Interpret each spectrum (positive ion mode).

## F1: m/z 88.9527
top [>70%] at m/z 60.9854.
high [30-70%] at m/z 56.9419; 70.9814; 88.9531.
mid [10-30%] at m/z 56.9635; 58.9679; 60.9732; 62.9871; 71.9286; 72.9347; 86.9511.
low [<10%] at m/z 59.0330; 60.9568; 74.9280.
Reads as inorganic or metal-containing ion. It comes off at 1176 s.

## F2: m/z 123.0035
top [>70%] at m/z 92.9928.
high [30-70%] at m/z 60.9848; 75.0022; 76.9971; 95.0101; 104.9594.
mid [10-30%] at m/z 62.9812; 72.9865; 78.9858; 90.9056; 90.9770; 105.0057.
Neutral losses: CH2O to 92.9928, CH4O to 90.9770, CH2O2 to 76.9971, C2H4O2 to 62.9812. It comes off at 1176 s.

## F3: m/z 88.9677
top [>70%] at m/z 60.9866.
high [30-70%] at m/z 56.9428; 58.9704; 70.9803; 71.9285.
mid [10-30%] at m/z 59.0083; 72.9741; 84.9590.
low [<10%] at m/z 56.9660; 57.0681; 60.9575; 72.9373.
Reads as inorganic or metal-containing ion. It comes off at 1177 s.

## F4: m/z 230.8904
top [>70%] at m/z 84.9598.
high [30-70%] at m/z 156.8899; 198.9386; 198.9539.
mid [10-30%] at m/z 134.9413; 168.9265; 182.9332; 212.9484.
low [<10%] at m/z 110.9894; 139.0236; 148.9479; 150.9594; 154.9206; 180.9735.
Tentative composition C4HBrNaO5+. Some main peaks are unassigned, so the spectrum may be mixed. It comes off at 1178 s.

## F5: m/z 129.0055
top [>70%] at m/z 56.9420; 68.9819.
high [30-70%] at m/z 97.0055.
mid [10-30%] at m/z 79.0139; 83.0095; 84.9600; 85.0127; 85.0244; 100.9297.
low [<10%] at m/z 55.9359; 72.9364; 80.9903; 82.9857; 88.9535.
Reads as inorganic or metal-containing ion. This scan alone may not settle the call. It comes off at 1179 s.

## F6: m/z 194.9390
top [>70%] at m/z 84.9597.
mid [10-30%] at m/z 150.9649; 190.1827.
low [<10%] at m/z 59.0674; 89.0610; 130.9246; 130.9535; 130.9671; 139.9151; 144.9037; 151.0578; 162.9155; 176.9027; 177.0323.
Reads as inorganic or metal-containing ion. This scan alone may not settle the call. It comes off at 1180 s.

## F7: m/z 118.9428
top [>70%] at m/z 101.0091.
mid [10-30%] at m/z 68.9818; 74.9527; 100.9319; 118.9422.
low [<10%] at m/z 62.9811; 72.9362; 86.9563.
Reads as inorganic or metal-containing ion. It comes off at 1184 s.

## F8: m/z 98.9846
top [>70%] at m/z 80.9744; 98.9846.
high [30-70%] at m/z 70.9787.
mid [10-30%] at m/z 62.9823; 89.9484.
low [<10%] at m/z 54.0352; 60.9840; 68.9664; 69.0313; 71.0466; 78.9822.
Reads as inorganic or metal-containing ion. It comes off at 1187 s.

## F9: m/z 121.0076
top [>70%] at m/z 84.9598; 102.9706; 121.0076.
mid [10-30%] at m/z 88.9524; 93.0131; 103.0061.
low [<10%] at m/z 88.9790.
Reads as inorganic or metal-containing ion. It comes off at 1192 s.

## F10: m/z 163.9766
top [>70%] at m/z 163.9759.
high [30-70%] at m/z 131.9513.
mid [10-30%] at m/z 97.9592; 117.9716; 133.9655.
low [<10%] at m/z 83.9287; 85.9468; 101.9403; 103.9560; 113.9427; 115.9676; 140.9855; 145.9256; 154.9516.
Reads as inorganic or metal-containing ion. It comes off at 1192 s.

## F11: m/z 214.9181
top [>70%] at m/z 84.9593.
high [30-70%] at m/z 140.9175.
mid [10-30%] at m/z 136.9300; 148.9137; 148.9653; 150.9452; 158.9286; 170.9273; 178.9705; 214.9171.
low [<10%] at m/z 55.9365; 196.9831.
Reads as inorganic or metal-containing ion. It comes off at 1194 s.

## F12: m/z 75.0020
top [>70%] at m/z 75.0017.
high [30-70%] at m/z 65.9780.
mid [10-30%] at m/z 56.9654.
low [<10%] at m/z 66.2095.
Reads as inorganic or metal-containing ion. It comes off at 1195 s.

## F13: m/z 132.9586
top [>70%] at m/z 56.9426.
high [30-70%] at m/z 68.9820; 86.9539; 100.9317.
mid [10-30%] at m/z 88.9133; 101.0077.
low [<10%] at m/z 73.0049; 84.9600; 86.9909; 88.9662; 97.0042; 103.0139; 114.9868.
Reads as inorganic or metal-containing ion. It comes off at 1197 s.

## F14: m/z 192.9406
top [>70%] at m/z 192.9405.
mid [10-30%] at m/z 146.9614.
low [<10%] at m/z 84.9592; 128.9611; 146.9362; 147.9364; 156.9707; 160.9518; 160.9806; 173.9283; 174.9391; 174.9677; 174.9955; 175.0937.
Reads as inorganic or metal-containing ion. This scan alone may not settle the call. It comes off at 1197 s.

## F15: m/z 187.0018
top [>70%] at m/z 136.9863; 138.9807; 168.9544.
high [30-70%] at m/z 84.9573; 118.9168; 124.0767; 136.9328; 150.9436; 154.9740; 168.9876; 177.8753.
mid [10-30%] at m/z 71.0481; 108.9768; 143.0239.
Reads as inorganic or metal-containing ion. This scan alone may not settle the call. It comes off at 1198 s.

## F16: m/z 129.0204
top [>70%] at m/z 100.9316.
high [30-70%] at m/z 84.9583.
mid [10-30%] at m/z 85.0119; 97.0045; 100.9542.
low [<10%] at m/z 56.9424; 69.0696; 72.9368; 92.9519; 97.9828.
Reads as inorganic or metal-containing ion. It comes off at 1198 s.

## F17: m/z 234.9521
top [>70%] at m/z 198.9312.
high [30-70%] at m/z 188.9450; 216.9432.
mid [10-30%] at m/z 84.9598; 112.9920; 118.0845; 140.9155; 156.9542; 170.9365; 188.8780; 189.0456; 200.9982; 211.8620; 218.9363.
Reads as inorganic or metal-containing ion. This scan alone may not settle the call. It comes off at 1200 s.

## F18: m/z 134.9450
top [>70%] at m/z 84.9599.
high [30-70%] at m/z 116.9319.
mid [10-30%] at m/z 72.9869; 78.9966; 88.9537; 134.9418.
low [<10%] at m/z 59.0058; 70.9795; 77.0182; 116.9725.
Reads as inorganic or metal-containing ion. It comes off at 1200 s.

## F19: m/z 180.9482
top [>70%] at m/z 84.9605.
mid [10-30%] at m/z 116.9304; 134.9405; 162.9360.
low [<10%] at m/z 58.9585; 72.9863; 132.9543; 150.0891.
Reads as inorganic or metal-containing ion. It comes off at 1205 s.

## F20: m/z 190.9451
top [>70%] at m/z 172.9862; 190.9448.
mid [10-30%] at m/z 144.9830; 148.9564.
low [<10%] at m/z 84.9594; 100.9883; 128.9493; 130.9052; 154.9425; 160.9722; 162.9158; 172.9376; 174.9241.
Reads as inorganic or metal-containing ion. This scan alone may not settle the call. It comes off at 1207 s.

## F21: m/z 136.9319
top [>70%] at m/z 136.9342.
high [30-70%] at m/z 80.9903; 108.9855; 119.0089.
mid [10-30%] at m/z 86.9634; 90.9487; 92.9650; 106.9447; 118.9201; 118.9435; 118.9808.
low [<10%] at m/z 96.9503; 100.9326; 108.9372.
Reads as inorganic or metal-containing ion. It comes off at 1208 s.

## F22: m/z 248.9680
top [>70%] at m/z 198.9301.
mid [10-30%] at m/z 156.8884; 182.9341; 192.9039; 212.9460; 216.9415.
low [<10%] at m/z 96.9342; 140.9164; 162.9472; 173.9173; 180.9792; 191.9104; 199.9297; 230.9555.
Reads as inorganic or metal-containing ion. This scan alone may not settle the call. It comes off at 1210 s.

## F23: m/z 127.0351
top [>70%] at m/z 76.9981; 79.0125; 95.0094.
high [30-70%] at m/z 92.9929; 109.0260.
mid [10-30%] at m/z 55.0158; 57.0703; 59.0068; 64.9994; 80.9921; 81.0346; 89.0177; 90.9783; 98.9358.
Likely magnesium adduct ion: MgC3H7N2O2+. It comes off at 1211 s.

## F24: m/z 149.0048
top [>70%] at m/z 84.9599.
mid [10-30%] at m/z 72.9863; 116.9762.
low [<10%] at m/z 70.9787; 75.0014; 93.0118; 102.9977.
Reads as inorganic or metal-containing ion. It comes off at 1212 s.

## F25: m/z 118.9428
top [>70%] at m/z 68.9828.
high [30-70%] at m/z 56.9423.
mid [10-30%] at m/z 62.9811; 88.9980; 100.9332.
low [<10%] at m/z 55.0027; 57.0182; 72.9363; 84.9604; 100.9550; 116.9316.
Reads as inorganic or metal-containing ion. It comes off at 1215 s.

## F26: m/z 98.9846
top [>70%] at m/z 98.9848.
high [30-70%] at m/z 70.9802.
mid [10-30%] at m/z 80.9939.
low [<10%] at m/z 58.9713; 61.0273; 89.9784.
Reads as inorganic or metal-containing ion. This scan alone may not settle the call. It comes off at 1217 s.

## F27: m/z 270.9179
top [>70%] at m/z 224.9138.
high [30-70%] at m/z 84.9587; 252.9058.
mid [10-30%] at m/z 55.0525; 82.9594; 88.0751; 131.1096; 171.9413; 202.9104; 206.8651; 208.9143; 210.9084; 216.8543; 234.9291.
Neutral losses: H2O to 252.9058. It comes off at 1219 s.

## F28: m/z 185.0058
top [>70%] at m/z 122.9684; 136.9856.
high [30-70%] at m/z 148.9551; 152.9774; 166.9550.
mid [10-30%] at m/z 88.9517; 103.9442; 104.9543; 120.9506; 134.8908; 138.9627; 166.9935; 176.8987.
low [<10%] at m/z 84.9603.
Reads as inorganic or metal-containing ion. It comes off at 1219 s.

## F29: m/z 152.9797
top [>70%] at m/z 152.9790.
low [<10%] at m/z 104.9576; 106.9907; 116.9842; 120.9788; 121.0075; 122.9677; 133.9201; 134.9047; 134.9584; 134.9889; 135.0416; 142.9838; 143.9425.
Reads as inorganic or metal-containing ion. This scan alone may not settle the call. It comes off at 1222 s.

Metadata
Instrument: 6545 Q-TOF LC/MS
Sample metadata: run type: blank
Title: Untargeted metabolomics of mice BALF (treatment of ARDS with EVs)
